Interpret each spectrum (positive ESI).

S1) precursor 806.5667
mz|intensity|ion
146.9821|53.1|C2H5NaO4P+
184.0738|5.4|
313.2746|11.4|C19H37O3+
491.2545|5.4|C25H41NaO6P+
601.5206|18.3|C39H69O4+
602.5241|5.1|
623.5026|100.0|
624.5052|26.6|
747.4948|15.2|C41H73NaO8P+
748.4999|4.1|
806.5694|4.0|C44H82NNaO8P+ (precursor)
Annotation: Ion formula probably C44H82NNaO8P+. Confidence 0.74. RT = 20.3 min

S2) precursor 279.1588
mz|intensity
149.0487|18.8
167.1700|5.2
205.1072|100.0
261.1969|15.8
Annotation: Composition C16H23O4+; not identified further. A better scan would help confirm this. Much of the strong signal is not assigned to this ion. RT = 20.3 min

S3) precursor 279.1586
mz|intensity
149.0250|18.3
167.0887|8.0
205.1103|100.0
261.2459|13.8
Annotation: Composition C16H23O4+; not identified further. A better scan would help confirm this. Much of the strong signal is not assigned to this ion. RT = 20.8 min

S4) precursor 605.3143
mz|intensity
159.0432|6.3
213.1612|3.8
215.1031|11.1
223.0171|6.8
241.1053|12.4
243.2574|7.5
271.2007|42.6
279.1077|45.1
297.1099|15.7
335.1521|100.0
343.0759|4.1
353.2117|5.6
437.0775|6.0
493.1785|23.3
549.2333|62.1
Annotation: Composition C33H51O6P2+; not identified further. A better scan would help confirm this. RT = 20.7 min

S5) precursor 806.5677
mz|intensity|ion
146.9821|46.9|C2H5NaO4P+
491.2544|3.2|
601.5203|25.3|C39H69O4+
623.5024|100.0|
624.5052|11.7|
747.4945|42.5|C41H73NaO8P+
748.5007|5.6|
806.5685|20.0|C44H82NNaO8P+ (precursor)
Annotation: Ion formula probably C44H82NNaO8P+. Confidence 0.74. RT = 19.9 min

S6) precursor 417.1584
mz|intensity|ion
117.0100|100.0|
147.0208|27.0|C5H8O3P+
147.1170|13.6|C11H15+
159.0207|4.3|C6H8O3P+
165.0313|19.3|
210.9922|6.7|C5H9O5P2+
215.0834|4.0|C10H16O3P+
215.1432|3.8|
223.0522|3.5|
229.0028|16.2|C5H11O6P2+
271.2061|3.6|
279.1150|3.6|
305.0341|12.5|C11H15O6P2+
331.0865|7.8|C14H21O5P2+
361.0967|39.7|C15H23O6P2+
387.1488|7.7|C18H29O5P2+
417.1592|97.7|C19H31O6P2+ (precursor)
Annotation: Tentatively CC(C)(C)c1ccc(OP2OCC3(COP(O)OC3)CO2)c(C(C)(C)C)c1 (C19H30O6P2, [M+H]+). Confidence 0.57. RT = 20.5 min.
Ranked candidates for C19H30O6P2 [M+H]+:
CC(C)(C)c1ccc(OP2OCC3(COP(O)OC3)CO2)c(C(C)(C)C)c1 (57%)
CC(C)(C)c1cccc(C(C)(C)C)c1OP1OCC2(COP(O)OC2)CO1 (in silico) (3%)
other (40%)

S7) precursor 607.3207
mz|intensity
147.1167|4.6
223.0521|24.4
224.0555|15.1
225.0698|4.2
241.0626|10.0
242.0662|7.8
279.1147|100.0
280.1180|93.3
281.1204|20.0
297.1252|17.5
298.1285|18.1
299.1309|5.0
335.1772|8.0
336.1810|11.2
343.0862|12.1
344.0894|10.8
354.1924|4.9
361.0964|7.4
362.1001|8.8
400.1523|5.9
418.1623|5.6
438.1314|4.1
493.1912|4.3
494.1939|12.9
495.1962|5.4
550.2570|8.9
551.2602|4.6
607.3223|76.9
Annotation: Ion formula probably C33H51O6P2+. The selected precursor is its M+2 isotope peak. RT = 20.5 min

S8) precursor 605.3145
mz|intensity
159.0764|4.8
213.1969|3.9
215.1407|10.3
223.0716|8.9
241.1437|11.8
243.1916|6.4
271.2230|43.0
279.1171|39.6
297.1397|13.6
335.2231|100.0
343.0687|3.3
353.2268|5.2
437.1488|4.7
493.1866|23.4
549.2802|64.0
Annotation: Composition C33H51O6P2+; not identified further. A better scan would help confirm this. RT = 20.6 min

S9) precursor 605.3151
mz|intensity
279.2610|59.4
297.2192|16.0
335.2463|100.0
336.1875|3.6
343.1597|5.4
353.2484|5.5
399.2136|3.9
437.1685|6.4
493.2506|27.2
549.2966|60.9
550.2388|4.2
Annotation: Composition C33H51O6P2+; not identified further. A better scan would help confirm this. RT = 20.5 min

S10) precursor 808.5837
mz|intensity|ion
146.9820|66.0|C2H5NaO4P+
184.0737|5.5|
467.2542|4.9|C23H41NaO6P+
603.5353|38.0|C39H71O4+
625.5172|100.0|
749.5099|51.4|C41H75NaO8P+
808.5845|28.5|C44H84NNaO8P+ (precursor)
Annotation: Ion formula probably C44H84NNaO8P+. Confidence 0.64. RT = 21.0 min

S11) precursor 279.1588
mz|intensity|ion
99.9948|3.4|
137.0958|6.9|C9H13O+
149.0236|100.0|C8H5O3+
171.8147|3.2|
184.8741|3.2|
261.2216|3.8|
279.1572|15.5|C16H23O4+ (precursor)
Annotation: Tentatively Dibutyl phthalate, CCCCOC(=O)c1ccccc1C(=O)OCCCC or a related isomer (C16H22O4, [M+H]+). Confidence 0.51. RT = 21.0 min.
Ranked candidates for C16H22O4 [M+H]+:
Dibutyl phthalate, CCCCOC(=O)c1ccccc1C(=O)OCCCC (51%)
Diisobutyl phthalate, CC(C)COC(=O)c1ccccc1C(=O)OCC(C)C (7%)
MEHP, CCCCC(CC)COC(=O)c1ccccc1C(=O)O (5%)
other (37%)

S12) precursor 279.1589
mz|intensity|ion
135.1180|3.9|
137.0961|6.5|C9H13O+
149.0237|100.0|C8H5O3+
219.1727|3.2|
261.2229|3.6|
279.1576|26.8|C16H23O4+ (precursor)
Annotation: Tentatively Dibutyl phthalate, CCCCOC(=O)c1ccccc1C(=O)OCCCC or a related isomer (C16H22O4, [M+H]+). Class: Benzene and substituted derivatives. Confidence 0.51. RT = 20.0 min.
Ranked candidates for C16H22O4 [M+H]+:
Dibutyl phthalate, CCCCOC(=O)c1ccccc1C(=O)OCCCC (51%)
Diisobutyl phthalate, CC(C)COC(=O)c1ccccc1C(=O)OCC(C)C (7%)
MEHP, CCCCC(CC)COC(=O)c1ccccc1C(=O)O (5%)
other (37%)

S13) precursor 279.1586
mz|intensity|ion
109.1003|3.1|
137.0973|7.4|
149.0235|100.0|C8H5O3+
154.8992|3.0|
191.1063|3.2|
201.0369|3.4|
261.1472|3.1|
261.2268|3.9|
279.1575|20.5|C16H23O4+ (precursor)
Annotation: C16H23O4+; most likely C16H22O4 as [M+H]+. No structure assigned. Class: Benzene and substituted derivatives. A better scan would help confirm this. Confidence 0.84. RT = 20.8 min.
Ranked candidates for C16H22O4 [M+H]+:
Dibutyl phthalate, CCCCOC(=O)c1ccccc1C(=O)OCCCC (12%)
Diisobutyl phthalate, CC(C)COC(=O)c1ccccc1C(=O)OCC(C)C (6%)
Octyl hydrogen phthalate, CCCCCCCCOC(=O)c1ccccc1C(=O)O (6%)
other (76%)

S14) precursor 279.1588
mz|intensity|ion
95.0850|4.8|C7H11+
137.0956|4.2|C9H13O+
149.0235|100.0|C8H5O3+
261.1841|3.9|
261.2212|3.5|
279.1574|21.0|C16H23O4+ (precursor)
Annotation: Tentatively Dibutyl phthalate, CCCCOC(=O)c1ccccc1C(=O)OCCCC or a related isomer (C16H22O4, [M+H]+). Confidence 0.51. RT = 20.3 min.
Ranked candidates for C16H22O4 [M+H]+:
Dibutyl phthalate, CCCCOC(=O)c1ccccc1C(=O)OCCCC (51%)
Diisobutyl phthalate, CC(C)COC(=O)c1ccccc1C(=O)OCC(C)C (7%)
MEHP, CCCCC(CC)COC(=O)c1ccccc1C(=O)O (5%)
other (37%)

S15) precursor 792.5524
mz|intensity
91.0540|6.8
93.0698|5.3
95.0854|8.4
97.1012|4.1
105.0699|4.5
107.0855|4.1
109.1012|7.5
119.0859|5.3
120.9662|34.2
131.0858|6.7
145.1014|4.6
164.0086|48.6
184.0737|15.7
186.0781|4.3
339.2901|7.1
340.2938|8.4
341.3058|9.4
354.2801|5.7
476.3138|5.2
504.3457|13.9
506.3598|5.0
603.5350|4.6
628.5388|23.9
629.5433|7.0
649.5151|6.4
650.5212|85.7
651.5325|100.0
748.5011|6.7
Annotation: Composition C45H79NO8P+; not identified further. RT = 21.0 min

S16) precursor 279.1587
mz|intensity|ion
149.0235|100.0|C8H5O3+
151.1114|3.1|
166.9995|3.0|
173.1330|3.2|
261.1843|3.2|
261.2231|4.0|
279.1560|21.1|
Annotation: Tentatively Dibutyl phthalate, CCCCOC(=O)c1ccccc1C(=O)OCCCC or a related isomer (C16H22O4, [M+H]+). Confidence 0.51. RT = 21.1 min.
Ranked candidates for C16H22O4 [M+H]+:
Dibutyl phthalate, CCCCOC(=O)c1ccccc1C(=O)OCCCC (51%)
Diisobutyl phthalate, CC(C)COC(=O)c1ccccc1C(=O)OCC(C)C (7%)
MEHP, CCCCC(CC)COC(=O)c1ccccc1C(=O)O (5%)
other (37%)

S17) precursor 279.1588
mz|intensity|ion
137.0961|6.6|C9H13O+
149.0236|100.0|C8H5O3+
177.1245|3.1|
191.1070|3.4|
223.8248|3.3|
261.1831|4.2|
261.2218|4.5|
279.1570|26.5|C16H23O4+ (precursor)
Annotation: Tentatively Dibutyl phthalate, CCCCOC(=O)c1ccccc1C(=O)OCCCC or a related isomer (C16H22O4, [M+H]+). Confidence 0.50. RT = 20.1 min.
Ranked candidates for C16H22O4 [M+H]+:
Dibutyl phthalate, CCCCOC(=O)c1ccccc1C(=O)OCCCC (50%)
Diisobutyl phthalate, CC(C)COC(=O)c1ccccc1C(=O)OCC(C)C (7%)
MEHP, CCCCC(CC)COC(=O)c1ccccc1C(=O)O (5%)
other (38%)

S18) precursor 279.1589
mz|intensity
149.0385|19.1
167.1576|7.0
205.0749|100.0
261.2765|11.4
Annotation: Composition C16H23O4+; not identified further. A better scan would help confirm this. Much of the strong signal is not assigned to this ion. RT = 20.0 min

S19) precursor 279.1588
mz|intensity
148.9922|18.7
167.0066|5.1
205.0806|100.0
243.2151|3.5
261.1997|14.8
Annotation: Composition C16H23O4+; not identified further. A better scan would help confirm this. Much of the strong signal is not assigned to this ion. RT = 21.0 min

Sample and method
Organism or sample type: Homo sapiens
MS platform: LTQ Orbitrap Velos
Preparation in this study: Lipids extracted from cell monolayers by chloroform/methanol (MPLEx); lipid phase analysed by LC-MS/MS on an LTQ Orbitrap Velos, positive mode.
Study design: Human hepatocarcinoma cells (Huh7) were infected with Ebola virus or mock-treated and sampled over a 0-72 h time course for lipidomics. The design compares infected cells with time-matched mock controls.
Treatment: mock infection (no virus)
Method: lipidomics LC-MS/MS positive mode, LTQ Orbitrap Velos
Material: hepatocarcinoma cell line cells
Time: 8 h
Extract: chloroform/methanol lipid phase (MPLEx)
Study: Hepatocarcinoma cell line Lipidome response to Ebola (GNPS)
